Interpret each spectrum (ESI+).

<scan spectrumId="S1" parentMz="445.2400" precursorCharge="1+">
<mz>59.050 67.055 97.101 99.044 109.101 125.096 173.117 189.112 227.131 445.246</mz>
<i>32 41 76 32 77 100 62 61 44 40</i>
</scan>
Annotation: C22H37O9+; most likely C22H36O9 as [M+H]+. No structure assigned. Retention time: 3.6 min.
Fragment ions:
  59.050 = C3H7O+
  67.055 = C5H7+
  97.101 = C7H13+
  99.044 = C5H7O2+
  109.101 = C8H13+
  125.096 = C8H13O+
  173.117 = C9H17O3+
  189.112 = C9H17O4+
  445.246 = precursor

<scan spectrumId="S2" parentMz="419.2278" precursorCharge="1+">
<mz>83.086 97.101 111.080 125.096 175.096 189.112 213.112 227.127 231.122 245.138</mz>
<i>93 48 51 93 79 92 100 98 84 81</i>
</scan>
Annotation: Tentative composition C20H35O9+. Retention time: 3.7 min.
Fragment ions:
  83.086 = C6H11+
  97.101 = C7H13+
  111.080 = C7H11O+
  125.096 = C8H13O+
  175.096 = C8H15O4+
  189.112 = C9H17O4+
  213.112 = C11H17O4+
  227.127 = C12H19O4+ (C8H16O5 lost)
  231.122 = C11H19O5+ (C9H16O4 lost)
  245.138 = C12H21O5+ (C8H14O4 lost)

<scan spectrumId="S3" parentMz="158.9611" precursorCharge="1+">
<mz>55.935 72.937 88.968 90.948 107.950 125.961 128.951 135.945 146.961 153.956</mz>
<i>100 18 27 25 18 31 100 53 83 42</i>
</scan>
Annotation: Reads as inorganic or metal-containing ion. Retention time: 3.7 min.

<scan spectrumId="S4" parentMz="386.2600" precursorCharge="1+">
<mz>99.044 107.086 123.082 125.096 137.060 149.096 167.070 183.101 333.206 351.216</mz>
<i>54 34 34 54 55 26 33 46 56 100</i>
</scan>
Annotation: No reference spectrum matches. No confident formula. Small ions: 123.082 C8H11O+, 107.086 C8H11+. Retention time: 3.7 min.

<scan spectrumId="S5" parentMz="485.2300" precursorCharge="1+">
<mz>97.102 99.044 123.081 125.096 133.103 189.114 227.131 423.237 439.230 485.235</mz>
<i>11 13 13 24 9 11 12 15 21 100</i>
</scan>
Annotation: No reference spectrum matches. No confident formula. Small ions: 97.102 C7H13+. Retention time: 3.7 min.

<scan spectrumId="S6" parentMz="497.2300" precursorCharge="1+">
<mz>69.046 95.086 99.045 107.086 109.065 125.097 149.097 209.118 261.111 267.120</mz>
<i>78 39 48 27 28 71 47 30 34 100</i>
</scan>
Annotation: Tentative composition C23H38NaO10+. Retention time: 3.7 min.
Fragment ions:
  95.086 = C7H11+
  99.045 = C5H7O2+
  107.086 = C8H11+
  109.065 = C7H9O+
  125.097 = C8H13O+
  149.097 = C10H13O+
  209.118 = C12H17O3+
  267.120 = C12H20NaO5+

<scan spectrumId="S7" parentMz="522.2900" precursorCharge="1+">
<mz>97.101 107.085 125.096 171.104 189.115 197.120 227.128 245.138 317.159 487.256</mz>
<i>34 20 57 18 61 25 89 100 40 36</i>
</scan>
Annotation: Tentative composition C24H44NO11+. Retention time: 3.7 min.
Fragment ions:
  97.101 = C7H13+
  107.085 = C8H11+
  125.096 = C8H13O+
  227.128 = C12H19O4+
  245.138 = C12H21O5+
  317.159 = C15H25O7+
  487.256 = C24H39O10+ (H2O + NH3 lost)

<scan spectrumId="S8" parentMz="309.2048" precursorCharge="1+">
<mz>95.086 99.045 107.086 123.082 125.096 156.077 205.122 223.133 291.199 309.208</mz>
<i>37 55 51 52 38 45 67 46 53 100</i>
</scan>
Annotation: The ion is C18H29O4+. A better scan would help confirm this. Retention time: 3.7 min.
Fragment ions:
  95.086 = C7H11+
  99.045 = C5H7O2+
  107.086 = C8H11+
  123.082 = C8H11O+ (C10H18O3 lost)
  125.096 = C8H13O+ (C10H16O3 lost)
  205.122 = C13H17O2+ (C5H12O2 lost)
  223.133 = C13H19O3+ (C5H10O lost)
  309.208 = precursor

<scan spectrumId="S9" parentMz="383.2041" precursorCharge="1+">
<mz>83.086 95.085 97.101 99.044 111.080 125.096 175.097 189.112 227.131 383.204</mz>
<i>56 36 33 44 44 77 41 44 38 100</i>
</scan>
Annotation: Tentative composition C18H32NaO7+. This spectrum alone may not be enough to confirm it. Retention time: 3.7 min.
Fragment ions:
  83.086 = C6H11+
  95.085 = C7H11+
  97.101 = C7H13+
  99.044 = C5H7O2+
  111.080 = C7H11O+
  125.096 = C8H13O+
  175.097 = C8H15O4+
  189.112 = C9H17O4+ (C9H15NaO3 lost)
  383.204 = precursor
Structure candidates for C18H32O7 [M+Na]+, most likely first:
  32% Tributyl citrate, CCCCOC(=O)CC(O)(CC(=O)OCCCC)C(=O)OCCCC
  5% tris(2-methylpropyl) 2-hydroxypropane-1,2,3-tricarboxylate, CC(C)COC(=O)CC(O)(CC(=O)OCC(C)C)C(=O)OCC(C)C
  5% dibutyl 2-(1-butylperoxyethenyl)-2-hydroxybutanedioate, C=C(OOCCCC)C(O)(CC(=O)OCCCC)C(=O)OCCCC
  58% none of these

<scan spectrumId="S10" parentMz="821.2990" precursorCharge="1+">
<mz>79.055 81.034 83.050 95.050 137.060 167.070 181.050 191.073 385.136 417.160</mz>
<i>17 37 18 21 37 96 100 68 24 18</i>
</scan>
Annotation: Tentative composition C43H49O16+. A better scan would help confirm this. Retention time: 3.7 min.
Fragment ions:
  79.055 = C6H7+
  81.034 = C5H5O+
  83.050 = C5H7O+
  95.050 = C6H7O+
  137.060 = C8H9O2+
  167.070 = C9H11O3+
  181.050 = C9H9O4+
  385.136 = C14H25O12+

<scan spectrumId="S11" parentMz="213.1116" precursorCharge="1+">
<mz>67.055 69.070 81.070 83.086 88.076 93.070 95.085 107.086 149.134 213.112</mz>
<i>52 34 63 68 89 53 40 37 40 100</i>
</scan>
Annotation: The ion is C11H17O4+. Retention time: 3.7 min.
Fragment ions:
  67.055 = C5H7+ (C6H10O4 lost)
  69.070 = C5H9+ (C6H8O4 lost)
  81.070 = C6H9+ (C5H8O4 lost)
  83.086 = C6H11+ (C5H6O4 lost)
  93.070 = C7H9+ (C4H8O4 lost)
  95.085 = C7H11+ (C4H6O4 lost)
  107.086 = C8H11+ (C3H6O4 lost)
  213.112 = precursor

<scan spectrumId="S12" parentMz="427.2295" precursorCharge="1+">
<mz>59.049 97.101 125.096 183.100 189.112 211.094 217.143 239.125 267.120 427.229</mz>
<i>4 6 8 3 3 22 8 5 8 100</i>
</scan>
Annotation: Tentative composition C20H36NaO8+. Retention time: 3.7 min.
Fragment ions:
  59.049 = C3H7O+
  97.101 = C7H13+
  125.096 = C8H13O+
  189.112 = C9H17O4+
  211.094 = C9H16NaO4+
  217.143 = C11H21O4+
  239.125 = C11H20NaO4+ (C9H16O4 lost)
  267.120 = C12H20NaO5+ (C8H16O3 lost)
  427.229 = precursor

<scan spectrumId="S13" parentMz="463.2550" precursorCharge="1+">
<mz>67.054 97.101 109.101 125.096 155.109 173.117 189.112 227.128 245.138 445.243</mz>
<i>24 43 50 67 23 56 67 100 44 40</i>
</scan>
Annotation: Tentative composition C22H39O10+. Another ion of the same compound would help confirm this. Retention time: 3.7 min.
Fragment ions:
  67.054 = C5H7+
  97.101 = C7H13+
  109.101 = C8H13+
  125.096 = C8H13O+
  173.117 = C9H17O3+
  189.112 = C9H17O4+
  227.128 = C12H19O4+
  245.138 = C12H21O5+
  445.243 = C22H37O9+ (H2O lost)

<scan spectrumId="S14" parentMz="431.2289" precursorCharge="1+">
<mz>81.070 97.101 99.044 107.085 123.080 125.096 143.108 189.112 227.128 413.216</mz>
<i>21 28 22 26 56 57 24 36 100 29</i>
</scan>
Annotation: Tentative composition C21H35O9+. Retention time: 3.7 min.
Fragment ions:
  81.070 = C6H9+
  97.101 = C7H13+
  99.044 = C5H7O2+
  107.085 = C8H11+
  123.080 = C8H11O+
  125.096 = C8H13O+
  189.112 = C9H17O4+
  227.128 = C12H19O4+
  413.216 = C21H33O8+ (H2O lost)

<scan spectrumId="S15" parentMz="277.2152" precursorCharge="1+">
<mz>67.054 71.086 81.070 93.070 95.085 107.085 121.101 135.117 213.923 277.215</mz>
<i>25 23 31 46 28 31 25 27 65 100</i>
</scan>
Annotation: The ion is C18H29O2+. Retention time: 3.7 min.
Fragment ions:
  67.054 = C5H7+
  71.086 = C5H11+
  81.070 = C6H9+ (C12H20O2 lost)
  93.070 = C7H9+ (C11H20O2 lost)
  95.085 = C7H11+ (C11H18O2 lost)
  107.085 = C8H11+ (C10H18O2 lost)
  121.101 = C9H13+ (C9H16O2 lost)
  135.117 = C10H15+ (C8H14O2 lost)
  277.215 = precursor

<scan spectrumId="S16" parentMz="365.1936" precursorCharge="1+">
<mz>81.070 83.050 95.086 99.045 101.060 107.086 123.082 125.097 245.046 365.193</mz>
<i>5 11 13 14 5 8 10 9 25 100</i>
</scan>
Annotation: Tentative composition C20H29O6+. A better scan would help confirm this. Retention time: 3.7 min.
Fragment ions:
  81.070 = C6H9+
  83.050 = C5H7O+
  95.086 = C7H11+
  99.045 = C5H7O2+
  101.060 = C5H9O2+
  107.086 = C8H11+
  123.082 = C8H11O+
  125.097 = C8H13O+
  365.193 = precursor

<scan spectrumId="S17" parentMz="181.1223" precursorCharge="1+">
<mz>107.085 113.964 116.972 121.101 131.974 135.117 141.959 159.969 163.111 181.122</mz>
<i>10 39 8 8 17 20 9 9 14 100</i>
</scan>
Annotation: C11H17O2+; most likely C11H16O2 as [M+H]+. No structure assigned. Retention time: 3.7 min.

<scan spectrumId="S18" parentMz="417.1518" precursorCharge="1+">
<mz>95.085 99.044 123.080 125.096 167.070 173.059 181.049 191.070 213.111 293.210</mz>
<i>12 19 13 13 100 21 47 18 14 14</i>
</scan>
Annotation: C22H25O8+; most likely C22H24O8 as [M+H]+. No structure assigned. Retention time: 3.7 min.
Fragment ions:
  95.085 = C7H11+
  99.044 = C5H7O2+
  123.080 = C8H11O+
  125.096 = C8H13O+
  167.070 = C9H11O3+
  173.059 = C11H9O2+
  181.049 = C9H9O4+
  191.070 = C11H11O3+
  213.111 = C11H17O4+
Structure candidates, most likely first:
  7% COc1cc(C2OCC3C(c4cc(OC)c5c(c4)OCO5)OCC23)cc(OC)c1O as [M+H]+
  4% COc1cc(C2OCC3C(c4cc(OC)c(O)c(OC)c4)OCC23)cc(C=O)c1O as [M+H]+
  4% Ciwujiatone, COc1cc(C(=O)C2COC(c3cc(OC)c(O)c(OC)c3)C2CO)cc(OC)c1O as [M+H-H2O]+
  4% 1-Acetoxypinoresinol, COc1cc(C2OCC3(OC(C)=O)C(c4ccc(O)c(OC)c4)OCC23)ccc1O as [M+H]+
  81% none of these

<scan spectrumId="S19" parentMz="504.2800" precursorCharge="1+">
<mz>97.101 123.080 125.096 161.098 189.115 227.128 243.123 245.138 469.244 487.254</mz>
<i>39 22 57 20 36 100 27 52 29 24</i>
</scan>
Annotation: Tentative composition C24H42NO10+. Another ion of the same compound would help confirm this. Retention time: 3.7 min.
Fragment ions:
  97.101 = C7H13+
  123.080 = C8H11O+
  125.096 = C8H13O+
  227.128 = C12H19O4+
  243.123 = C12H19O5+
  245.138 = C12H21O5+
  469.244 = C24H37O9+ (H2O + NH3 lost)
  487.254 = C24H39O10+ (NH3 lost)

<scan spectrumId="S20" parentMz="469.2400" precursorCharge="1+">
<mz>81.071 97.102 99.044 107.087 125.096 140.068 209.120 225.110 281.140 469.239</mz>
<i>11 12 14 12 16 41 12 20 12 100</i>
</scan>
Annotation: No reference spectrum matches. No confident formula. Small ions: 107.087 C8H11+, 97.102 C7H13+, 81.071 C6H9+. Retention time: 3.8 min.

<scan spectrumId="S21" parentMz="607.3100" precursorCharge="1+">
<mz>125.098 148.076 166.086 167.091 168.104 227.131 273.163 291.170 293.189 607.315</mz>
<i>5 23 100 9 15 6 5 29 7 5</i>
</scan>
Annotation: Tentative composition C33H43N4O7+. Retention time: 3.8 min.
Fragment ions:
  148.076 = C9H10NO+
  166.086 = C9H12NO2+
  273.163 = C21H21+
  291.170 = C16H23N2O3+
  293.189 = C21H25O+
  607.315 = precursor

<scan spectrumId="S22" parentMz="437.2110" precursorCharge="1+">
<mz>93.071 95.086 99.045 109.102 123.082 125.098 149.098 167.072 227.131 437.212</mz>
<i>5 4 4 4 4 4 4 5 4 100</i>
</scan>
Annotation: C21H34NaO8+; most likely C21H34O8 as [M+Na]+. No structure assigned. Another ion of the same compound would help confirm this. Retention time: 3.8 min.
Fragment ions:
  93.071 = C7H9+
  95.086 = C7H11+
  99.045 = C5H7O2+
  109.102 = C8H13+
  123.082 = C8H11O+
  437.212 = precursor

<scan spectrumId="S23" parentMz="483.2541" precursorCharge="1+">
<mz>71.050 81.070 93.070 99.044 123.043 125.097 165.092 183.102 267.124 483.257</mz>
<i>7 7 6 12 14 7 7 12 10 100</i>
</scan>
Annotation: Tentative composition C23H40NaO9+. Another ion of the same compound would help confirm this. Retention time: 3.8 min.
Fragment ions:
  71.050 = C4H7O+
  81.070 = C6H9+
  93.070 = C7H9+
  99.044 = C5H7O2+
  123.043 = C7H7O2+
  125.097 = C8H13O+
  165.092 = C10H13O2+
  183.102 = C10H15O3+
  267.124 = C14H19O5+
  483.257 = precursor

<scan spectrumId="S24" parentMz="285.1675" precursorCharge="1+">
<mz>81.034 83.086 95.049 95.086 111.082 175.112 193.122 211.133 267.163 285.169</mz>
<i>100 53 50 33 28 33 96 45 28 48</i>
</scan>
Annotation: C15H25O5+; most likely C15H24O5 as [M+H]+. No structure assigned. Retention time: 3.8 min.
Fragment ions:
  81.034 = C5H5O+
  83.086 = C6H11+
  95.049 = C6H7O+ (C9H18O4 lost)
  95.086 = C7H11+ (C8H14O5 lost)
  111.082 = C7H11O+ (C8H14O4 lost)
  175.112 = C12H15O+ (C3H10O4 lost)
  193.122 = C12H17O2+ (C3H8O3 lost)
  211.133 = C12H19O3+ (C3H6O2 lost)
  285.169 = precursor
Structure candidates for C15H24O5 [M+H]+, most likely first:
  11% O=C(CCCCCCCc1ccco1)OCC(O)CO (in silico)
  10% CCC=CCC1C(=O)CCC1CC(=O)OCC(O)CO
  79% none of these

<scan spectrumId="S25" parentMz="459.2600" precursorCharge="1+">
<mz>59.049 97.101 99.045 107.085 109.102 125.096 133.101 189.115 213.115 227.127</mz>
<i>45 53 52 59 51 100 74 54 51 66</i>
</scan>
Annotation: Tentative composition C23H39O9+. Another ion of the same compound would help confirm this. Retention time: 3.8 min.
Fragment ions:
  59.049 = C3H7O+
  97.101 = C7H13+
  99.045 = C5H7O2+
  107.085 = C8H11+
  109.102 = C8H13+
  125.096 = C8H13O+
  133.101 = C10H13+
  227.127 = C12H19O4+

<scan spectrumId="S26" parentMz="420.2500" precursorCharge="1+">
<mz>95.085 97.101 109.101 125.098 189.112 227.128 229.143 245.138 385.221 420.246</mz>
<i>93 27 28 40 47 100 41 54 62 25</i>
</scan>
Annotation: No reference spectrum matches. No confident formula. Small ions: 109.101 C8H13+, 97.101 C7H13+, 95.085 C7H11+. Retention time: 3.8 min.

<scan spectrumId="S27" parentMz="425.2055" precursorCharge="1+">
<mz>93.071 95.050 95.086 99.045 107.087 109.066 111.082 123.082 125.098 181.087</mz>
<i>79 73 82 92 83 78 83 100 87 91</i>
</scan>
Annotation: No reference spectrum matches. No confident formula. Small ions: 111.082 C7H11O+, 109.066 C7H9O+, 107.087 C8H11+, 99.045 C5H7O2+, 95.086 C7H11+, 93.071 C7H9+. Retention time: 3.8 min.

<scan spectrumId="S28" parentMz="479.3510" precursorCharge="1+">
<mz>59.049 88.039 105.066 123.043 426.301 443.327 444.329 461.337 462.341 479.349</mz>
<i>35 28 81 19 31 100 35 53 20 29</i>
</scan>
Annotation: C27H47N2O5+; most likely C27H46N2O5 as [M+H]+. No structure assigned. Likely class: Steroids and steroid derivatives. Retention time: 3.8 min.
Fragment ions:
  59.049 = C3H7O+
  88.039 = C3H6NO2+
  105.066 = C3H9N2O2+
  123.043 = C7H7O2+
  426.301 = C27H40NO3+ (2 H2O + NH3 lost)
  443.327 = C27H43N2O3+ (2 H2O lost)
  461.337 = C27H45N2O4+ (H2O lost)
  479.349 = precursor

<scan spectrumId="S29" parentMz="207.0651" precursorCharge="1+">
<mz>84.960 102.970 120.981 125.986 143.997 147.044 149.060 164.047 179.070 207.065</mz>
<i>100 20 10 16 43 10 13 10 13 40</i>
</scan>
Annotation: Tentative composition C11H11O4+. Some main peaks are unassigned, so the spectrum may be mixed. Retention time: 3.8 min.

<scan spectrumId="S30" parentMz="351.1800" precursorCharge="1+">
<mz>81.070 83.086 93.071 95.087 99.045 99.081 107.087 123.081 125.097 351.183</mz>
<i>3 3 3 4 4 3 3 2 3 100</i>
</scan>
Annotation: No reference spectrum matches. No confident formula. Small ions: 125.097 C8H13O+, 107.087 C8H11+, 99.081 C6H11O+, 99.045 C5H7O2+, 95.087 C7H11+, 93.071 C7H9+, 83.086 C6H11+, 81.070 C6H9+. Retention time: 3.8 min.

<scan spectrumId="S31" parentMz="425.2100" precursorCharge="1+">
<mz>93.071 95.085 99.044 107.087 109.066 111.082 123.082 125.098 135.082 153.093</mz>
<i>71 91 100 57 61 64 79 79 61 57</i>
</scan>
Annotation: Tentative composition C20H34NaO8+. Another ion of the same compound would help confirm this. Retention time: 3.8 min.
Fragment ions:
  93.071 = C7H9+
  95.085 = C7H11+
  99.044 = C5H7O2+
  107.087 = C8H11+
  109.066 = C7H9O+
  111.082 = C7H11O+
  123.082 = C8H11O+

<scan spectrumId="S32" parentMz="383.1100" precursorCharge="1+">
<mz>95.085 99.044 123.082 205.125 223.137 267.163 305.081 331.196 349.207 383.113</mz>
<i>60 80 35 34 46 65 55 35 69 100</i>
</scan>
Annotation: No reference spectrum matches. No confident formula. Small ions: 95.085 C7H11+. Retention time: 3.9 min.

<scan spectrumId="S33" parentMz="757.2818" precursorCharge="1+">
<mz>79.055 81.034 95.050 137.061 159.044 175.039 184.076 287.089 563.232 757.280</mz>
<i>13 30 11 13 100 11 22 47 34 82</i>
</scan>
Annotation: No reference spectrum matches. No confident formula. Small ions: 81.034 C5H5O+, 79.055 C6H7+. Retention time: 3.9 min.

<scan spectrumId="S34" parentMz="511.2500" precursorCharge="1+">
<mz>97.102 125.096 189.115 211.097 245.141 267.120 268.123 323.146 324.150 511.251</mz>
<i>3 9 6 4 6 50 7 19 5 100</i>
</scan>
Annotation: Tentative composition C24H40NaO10+. Retention time: 3.9 min.
Fragment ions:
  97.102 = C7H13+
  125.096 = C8H13O+
  211.097 = C11H15O4+
  267.120 = C12H20NaO5+
  511.251 = precursor

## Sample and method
Sample origin: Homo sapiens
Mass spectrometer: Q Exactive
Preparation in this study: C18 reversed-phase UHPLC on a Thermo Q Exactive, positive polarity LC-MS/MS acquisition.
Material: feces
Method: C18 RP-UHPLC, positive mode, Q Exactive
Project: ONR HumanStudy
Accession: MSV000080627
